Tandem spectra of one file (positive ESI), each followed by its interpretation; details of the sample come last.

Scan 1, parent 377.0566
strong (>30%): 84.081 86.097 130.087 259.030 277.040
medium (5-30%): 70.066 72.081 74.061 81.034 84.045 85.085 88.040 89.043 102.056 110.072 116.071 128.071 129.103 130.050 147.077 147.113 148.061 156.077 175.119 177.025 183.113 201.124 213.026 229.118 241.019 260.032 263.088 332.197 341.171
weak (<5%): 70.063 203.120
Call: Low-mass fragments fit 156.077 C6H10N3O2+, 147.113 C6H15N2O2+, 130.087 C6H12NO2+, 130.050 C5H8NO3+, 129.103 C6H13N2O+, 116.071 C5H10NO2+, 102.056 C4H8NO2+, 88.040 C3H6NO2+, 86.097 C5H12N+, 84.081 C5H10N+, 84.045 C4H6NO+, 81.034 C5H5O+, 74.061 C3H8NO+, 72.081 C4H10N+, 70.066 C4H8N+. Retention 0.4 min.

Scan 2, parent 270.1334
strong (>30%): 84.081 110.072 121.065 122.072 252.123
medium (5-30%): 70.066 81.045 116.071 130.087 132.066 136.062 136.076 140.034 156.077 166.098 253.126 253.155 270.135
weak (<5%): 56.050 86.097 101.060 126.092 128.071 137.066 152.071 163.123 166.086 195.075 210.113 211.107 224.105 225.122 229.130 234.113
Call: Ion formula probably C13H20NO5+. This ion alone may not settle the call. Retention 0.4 min.
Annotated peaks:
  270.135 C13H20NO5+ precursor
  252.123 C13H18NO4+ loss of H2O
  140.034 C6H6NO3+
  136.076 C8H10NO+
  132.066 C5H10NO3+
  130.087 C6H12NO2+
  121.065 C8H9O+
  116.071 C5H10NO2+
  84.081 C5H10N+
  70.066 C4H8N+

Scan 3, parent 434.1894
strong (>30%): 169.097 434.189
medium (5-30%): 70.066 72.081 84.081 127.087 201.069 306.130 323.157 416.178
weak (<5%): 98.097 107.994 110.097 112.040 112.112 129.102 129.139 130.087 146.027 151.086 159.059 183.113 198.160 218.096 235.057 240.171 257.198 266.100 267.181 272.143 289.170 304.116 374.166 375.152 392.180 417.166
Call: Likely formula C17H31N5O4S2 ([M+H]+, ion C17H32N5O4S2+). Retention 0.4 min.
Annotated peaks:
  434.189 C17H32N5O4S2+ precursor
  416.178 C17H30N5O3S2+ loss of H2O
  392.180 C15H30N5O3S2+ loss of C2H2O
  375.152 C15H27N4O3S2+ loss of C2H5NO
  323.157 C12H27N4O2S2+
  306.130 C12H24N3O2S2+
  304.116 C12H22N3O2S2+
  289.170 C12H25N4O2S+
  272.143 C12H22N3O2S+
  266.100 C9H20N3O2S2+
  257.198 C12H25N4O2+
  240.171 C12H22N3O2+
  198.160 C10H20N3O+
  183.113 C9H15N2O2+
  169.097 C8H13N2O2+
  159.059 C6H11N2OS+
  151.086 C8H11N2O+
  146.027 C5H8NO2S+
  130.087 C6H12NO2+
  129.139 C7H17N2+
  129.102 C6H13N2O+
  127.087 C6H11N2O+
  112.112 C7H14N+
  112.040 C5H6NO2+
  110.097 C7H12N+
  107.994 C2H6NS2+
  84.081 C5H10N+
  72.081 C4H10N+
  70.066 C4H8N+

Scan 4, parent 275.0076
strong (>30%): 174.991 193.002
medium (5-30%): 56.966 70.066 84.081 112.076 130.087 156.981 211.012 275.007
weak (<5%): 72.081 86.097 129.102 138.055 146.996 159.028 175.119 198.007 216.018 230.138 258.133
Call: Reads as metal adduct ion. A better scan would help confirm this. Retention 0.4 min.

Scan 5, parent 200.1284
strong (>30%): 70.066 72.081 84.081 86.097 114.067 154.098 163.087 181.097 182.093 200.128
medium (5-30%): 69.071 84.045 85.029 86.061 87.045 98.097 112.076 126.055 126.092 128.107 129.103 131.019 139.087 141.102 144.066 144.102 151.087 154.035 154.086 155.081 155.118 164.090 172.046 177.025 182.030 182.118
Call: Composition C10H18NO3+; not identified further. A better scan would help confirm this. Retention 0.4 min.
Annotated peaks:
  200.128 C10H18NO3+ precursor
  182.118 C10H16NO2+ loss of H2O
  154.086 C8H12NO2+ loss of C2H6O
  144.102 C7H14NO2+ loss of C3H4O
  144.066 C6H10NO3+ loss of C4H8
  128.107 C7H14NO+ loss of C3H4O2
  126.092 C7H12NO+ loss of C3H6O2
  126.055 C6H8NO2+ loss of C4H10O
  112.076 C6H10NO+ loss of C4H8O2
  98.097 C6H12N+
  87.045 C4H7O2+
  86.097 C5H12N+
  86.061 C4H8NO+
  85.029 C4H5O2+
  84.081 C5H10N+
  84.045 C4H6NO+
  72.081 C4H10N+
  70.066 C4H8N+
  69.071 C5H9+

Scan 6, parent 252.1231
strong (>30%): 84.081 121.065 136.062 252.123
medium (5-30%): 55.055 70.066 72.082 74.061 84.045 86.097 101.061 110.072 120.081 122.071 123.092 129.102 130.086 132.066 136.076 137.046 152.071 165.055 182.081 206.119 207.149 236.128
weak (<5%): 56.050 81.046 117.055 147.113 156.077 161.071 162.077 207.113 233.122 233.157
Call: Likely formula C13H17NO4 ([M+H]+, ion C13H18NO4+). Retention 0.4 min.
Annotated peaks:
  252.123 C13H18NO4+ precursor
  206.119 C12H16NO2+ loss of CH2O2
  182.081 C9H12NO3+ loss of C4H6O
  165.055 C9H9O3+ loss of C4H9NO
  162.077 C6H12NO4+ loss of C7H6
  152.071 C8H10NO2+
  136.076 C8H10NO+
  132.066 C5H10NO3+
  130.086 C6H12NO2+
  121.065 C8H9O+
  120.081 C8H10N+
  117.055 C5H9O3+
  101.061 C5H9O2+
  86.097 C5H12N+
  84.081 C5H10N+
  84.045 C4H6NO+
  74.061 C3H8NO+
  72.082 C4H10N+
  70.066 C4H8N+
  55.055 C4H7+

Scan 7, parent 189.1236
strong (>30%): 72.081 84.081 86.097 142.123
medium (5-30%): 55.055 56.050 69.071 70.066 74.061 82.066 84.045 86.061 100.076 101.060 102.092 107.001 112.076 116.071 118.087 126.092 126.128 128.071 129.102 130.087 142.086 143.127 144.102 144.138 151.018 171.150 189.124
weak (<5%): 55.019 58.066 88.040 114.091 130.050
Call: Likely formula C8H16N2O3 ([M+H]+, ion C8H17N2O3+). Retention 0.4 min.
Ranked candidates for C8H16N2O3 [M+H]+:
  N-alpha-acetyllysine, CC(=O)NC(CCCCN)C(=O)O, p=0.06
  2-(5-aminopentanoylamino)propanoic acid, CC(NC(=O)CCCCN)C(=O)O, p=0.06
  Ala-Val, CC(N)C(=O)NC(C(=O)O)C(C)C, p=0.05
  2-(3-aminopropanoylamino)-3-methylbutanoic acid, CC(C)C(NC(=O)CCN)C(=O)O, p=0.03
  none of these, p=0.80
Annotated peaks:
  189.124 C8H17N2O3+ precursor
  144.102 C7H14NO2+ loss of CH3NO
  142.086 C7H12NO2+ loss of CH5NO
  130.087 C6H12NO2+ loss of C2H5NO
  130.050 C5H8NO3+ loss of C3H9N
  129.102 C6H13N2O+ loss of C2H4O2
  128.071 C6H10NO2+ loss of C2H7NO
  126.092 C7H12NO+ loss of CH5NO2
  118.087 C5H12NO2+ loss of C3H5NO
  116.071 C5H10NO2+ loss of C3H7NO
  114.091 C6H12NO+ loss of C2H5NO2
  112.076 C6H10NO+ loss of C2H7NO2
  102.092 C5H12NO+ loss of C3H5NO2
  101.060 C5H9O2+ loss of C3H8N2O
  100.076 C5H10NO+ loss of C3H7NO2
  88.040 C3H6NO2+
  86.097 C5H12N+
  86.061 C4H8NO+
  84.081 C5H10N+
  84.045 C4H6NO+
  82.066 C5H8N+
  74.061 C3H8NO+
  72.081 C4H10N+
  70.066 C4H8N+
  69.071 C5H9+
  58.066 C3H8N+
  56.050 C3H6N+
  55.055 C4H7+

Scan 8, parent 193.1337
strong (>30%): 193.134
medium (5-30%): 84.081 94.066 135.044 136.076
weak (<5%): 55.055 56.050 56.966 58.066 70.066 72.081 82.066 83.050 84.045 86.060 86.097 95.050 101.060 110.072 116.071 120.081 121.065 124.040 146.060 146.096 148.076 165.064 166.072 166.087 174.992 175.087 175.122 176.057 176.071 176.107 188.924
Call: Neutral losses: NH3 to 176.107, C2H7N to 148.076. Formula candidates: C11H17N2O+ (59% of fragment height). Top candidate: [M+H]+ of C11H16N2O. If C11H17N2O+: main product ions: 176.107 C11H14NO+, 148.076 C9H10NO+, 146.096 C10H12N+, 136.076 C8H10NO+, 121.065 C8H9O+, 120.081 C8H10N+, 95.050 C6H7O+, 94.066 C6H8N+, 86.097 C5H12N+, 86.060 C4H8NO+, 84.081 C5H10N+, 84.045 C4H6NO+, 83.050 C5H7O+, 82.066 C5H8N+, 72.081 C4H10N+, 70.066 C4H8N+, 58.066 C3H8N+, 56.050 C3H6N+, 55.055 C4H7+. Retention 0.4 min.

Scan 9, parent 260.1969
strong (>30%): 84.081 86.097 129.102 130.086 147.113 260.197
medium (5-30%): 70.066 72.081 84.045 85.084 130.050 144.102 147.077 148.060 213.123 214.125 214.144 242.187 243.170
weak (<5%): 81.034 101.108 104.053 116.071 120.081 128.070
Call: Likely formula C12H25N3O3 ([M+H]+, ion C12H26N3O3+). Retention 0.5 min.
Ranked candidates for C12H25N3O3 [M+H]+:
  isoleucyl-lysine, CCC(C)C(N)C(=O)NC(CCCCN)C(=O)O, p=0.20
  leucyllysine, CC(C)CC(N)C(=O)NC(CCCCN)C(=O)O, p=0.12
  none of these, p=0.68
Annotated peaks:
  260.197 C12H26N3O3+ precursor
  242.187 C12H24N3O2+ loss of H2O
  214.144 C11H20NO3+ loss of CH6N2
  147.113 C6H15N2O2+
  147.077 C5H11N2O3+
  144.102 C7H14NO2+
  130.086 C6H12NO2+
  130.050 C5H8NO3+
  129.102 C6H13N2O+
  116.071 C5H10NO2+
  101.108 C5H13N2+
  86.097 C5H12N+
  84.081 C5H10N+
  84.045 C4H6NO+
  72.081 C4H10N+
  70.066 C4H8N+

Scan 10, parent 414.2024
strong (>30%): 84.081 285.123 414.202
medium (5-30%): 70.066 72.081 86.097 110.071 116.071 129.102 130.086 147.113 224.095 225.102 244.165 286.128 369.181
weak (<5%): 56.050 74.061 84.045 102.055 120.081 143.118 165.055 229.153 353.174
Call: Low-mass fragments fit 147.113 C6H15N2O2+, 116.071 C5H10NO2+, 110.071 C5H8N3+, 86.097 C5H12N+, 84.081 C5H10N+, 72.081 C4H10N+, 70.066 C4H8N+. Formula candidates: C22H28N3O5+ (97% of fragment height). Retention 0.5 min.

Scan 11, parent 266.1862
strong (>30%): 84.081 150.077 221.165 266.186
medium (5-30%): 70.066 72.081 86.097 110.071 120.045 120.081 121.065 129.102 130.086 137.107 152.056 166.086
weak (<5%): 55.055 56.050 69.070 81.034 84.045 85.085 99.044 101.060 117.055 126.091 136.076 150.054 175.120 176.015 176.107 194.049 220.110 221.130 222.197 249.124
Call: Neutral losses: CH3NO to 221.165. Low-mass fragments fit 137.107 C8H13N2+, 136.076 C8H10NO+, 121.065 C8H9O+, 120.081 C8H10N+, 110.071 C5H8N3+, 101.060 C5H9O2+, 99.044 C5H7O2+, 86.097 C5H12N+, 84.081 C5H10N+, 84.045 C4H6NO+, 81.034 C5H5O+, 72.081 C4H10N+, 70.066 C4H8N+, 69.070 C5H9+, 56.050 C3H6N+, 55.055 C4H7+. Retention 0.5 min.

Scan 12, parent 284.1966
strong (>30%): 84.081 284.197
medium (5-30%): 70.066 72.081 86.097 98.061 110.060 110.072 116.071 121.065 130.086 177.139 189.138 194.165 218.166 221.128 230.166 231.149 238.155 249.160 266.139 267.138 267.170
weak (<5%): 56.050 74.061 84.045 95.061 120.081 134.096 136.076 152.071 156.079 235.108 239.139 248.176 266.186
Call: Ion formula probably C14H26N3O3+. A better scan would help confirm this. Retention 0.5 min.
Annotated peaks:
  284.197 C14H26N3O3+ precursor
  267.170 C14H23N2O3+ loss of NH3
  266.186 C14H24N3O2+ loss of H2O
  249.160 C14H21N2O2+ loss of H2O + NH3
  248.176 C14H22N3O+ loss of 2 H2O
  239.139 C12H19N2O3+ loss of C2H7N
  238.155 C12H20N3O2+ loss of C2H6O
  231.149 C14H19N2O+ loss of 2 H2O + NH3
  230.166 C14H20N3+ loss of 3 H2O
  221.128 C12H17N2O2+ loss of C2H9NO
  218.166 C13H20N3+ loss of CH6O3
  194.165 C11H20N3+ loss of C3H6O3
  189.138 C12H17N2+ loss of C2H9NO3
  177.139 C11H17N2+
  152.071 C8H10NO2+
  136.076 C8H10NO+
  134.096 C9H12N+
  130.086 C6H12NO2+
  121.065 C8H9O+
  120.081 C8H10N+
  116.071 C5H10NO2+
  110.072 C5H8N3+
  110.060 C6H8NO+
  98.061 C5H8NO+
  95.061 C5H7N2+
  86.097 C5H12N+
  84.081 C5H10N+
  84.045 C4H6NO+
  74.061 C3H8NO+
  72.081 C4H10N+
  70.066 C4H8N+
  56.050 C3H6N+

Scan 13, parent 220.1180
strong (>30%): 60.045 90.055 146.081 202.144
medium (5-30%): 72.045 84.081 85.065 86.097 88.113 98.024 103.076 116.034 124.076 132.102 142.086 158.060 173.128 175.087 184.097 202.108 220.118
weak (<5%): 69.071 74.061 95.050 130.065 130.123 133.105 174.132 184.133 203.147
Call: Composition C9H18NO5+; not identified further. Likely class: Organooxygen compounds. Retention 0.5 min.
Annotated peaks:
  220.118 C9H18NO5+ precursor
  202.108 C9H16NO4+ loss of H2O
  184.097 C9H14NO3+ loss of 2 H2O
  146.081 C6H12NO3+ loss of C3H6O2
  142.086 C7H12NO2+ loss of C2H6O3
  132.102 C6H14NO2+ loss of C3H4O3
  130.065 C9H8N+ loss of H10O5
  124.076 C7H10NO+ loss of C2H8O4
  116.034 C4H6NO3+
  103.076 C5H11O2+
  98.024 C4H4NO2+
  90.055 C3H8NO2+
  88.113 C5H14N+
  86.097 C5H12N+
  85.065 C5H9O+
  84.081 C5H10N+
  72.045 C3H6NO+
  60.045 C2H6NO+

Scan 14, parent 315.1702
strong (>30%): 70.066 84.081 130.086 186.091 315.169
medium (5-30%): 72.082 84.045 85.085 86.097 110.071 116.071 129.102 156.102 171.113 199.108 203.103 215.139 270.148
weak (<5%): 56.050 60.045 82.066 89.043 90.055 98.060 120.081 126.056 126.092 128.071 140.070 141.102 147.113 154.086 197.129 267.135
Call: Ion formula probably C18H23N2O3+. The call may need more than this one scan. Retention 0.5 min.
Annotated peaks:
  315.169 C18H23N2O3+ precursor
  270.148 C17H20NO2+ loss of CH3NO
  215.139 C10H19N2O3+
  199.108 C9H15N2O3+
  197.129 C10H17N2O2+
  186.091 C12H12NO+
  171.113 C8H15N2O2+
  156.102 C8H14NO2+
  147.113 C6H15N2O2+
  130.086 C6H12NO2+
  129.102 C6H13N2O+
  116.071 C5H10NO2+
  90.055 C3H8NO2+
  86.097 C5H12N+
  84.081 C5H10N+
  84.045 C4H6NO+
  72.082 C4H10N+
  70.066 C4H8N+
  56.050 C3H6N+

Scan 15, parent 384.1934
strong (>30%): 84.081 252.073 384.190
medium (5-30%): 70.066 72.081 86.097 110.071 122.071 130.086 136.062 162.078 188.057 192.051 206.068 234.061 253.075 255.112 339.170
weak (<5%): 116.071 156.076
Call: Low-mass fragments fit 136.062 C5H6N5+, 130.086 C6H12NO2+, 122.071 C6H8N3+, 110.071 C5H8N3+, 86.097 C5H12N+, 84.081 C5H10N+, 72.081 C4H10N+, 70.066 C4H8N+. Retention 0.5 min.

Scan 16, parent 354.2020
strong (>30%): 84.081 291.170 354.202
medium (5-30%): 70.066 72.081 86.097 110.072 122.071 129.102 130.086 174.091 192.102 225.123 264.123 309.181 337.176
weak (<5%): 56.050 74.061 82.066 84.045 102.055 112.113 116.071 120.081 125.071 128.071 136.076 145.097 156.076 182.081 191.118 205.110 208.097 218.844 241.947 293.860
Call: Ion formula probably C17H28N3O5+. The call may need more than this one scan. Retention 0.6 min.
Annotated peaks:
  354.202 C17H28N3O5+ precursor
  337.176 C17H25N2O5+ loss of NH3
  309.181 C16H25N2O4+ loss of CH3NO
  291.170 C16H23N2O3+ loss of CH5NO2
  264.123 C14H18NO4+ loss of C3H10N2O
  225.123 C11H17N2O3+
  208.097 C11H14NO3+
  192.102 C11H14NO2+
  191.118 C11H15N2O+
  182.081 C9H12NO3+
  174.091 C11H12NO+
  145.097 C6H13N2O2+
  136.076 C8H10NO+
  130.086 C6H12NO2+
  129.102 C6H13N2O+
  128.071 C6H10NO2+
  125.071 C6H9N2O+
  122.071 C6H8N3+
  120.081 C8H10N+
  116.071 C5H10NO2+
  112.113 C7H14N+
  110.072 C5H8N3+
  102.055 C4H8NO2+
  86.097 C5H12N+
  84.081 C5H10N+
  84.045 C4H6NO+
  82.066 C5H8N+
  74.061 C3H8NO+
  72.081 C4H10N+
  70.066 C4H8N+
  56.050 C3H6N+

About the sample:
Organism or sample type: Rattus norvegicus
Mass spectrometer: Q Exactive
Material: feces
Strain: Sprague Dawley
Latitude and longitude as deposited: 42.06 N, 87.67 W
Method: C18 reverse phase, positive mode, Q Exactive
Treatment: control diet
Extract: methanol-water methanol-water (1:1)
Time: time point 1
Dataset: ONR Primary - Stool and Plasma
Tags: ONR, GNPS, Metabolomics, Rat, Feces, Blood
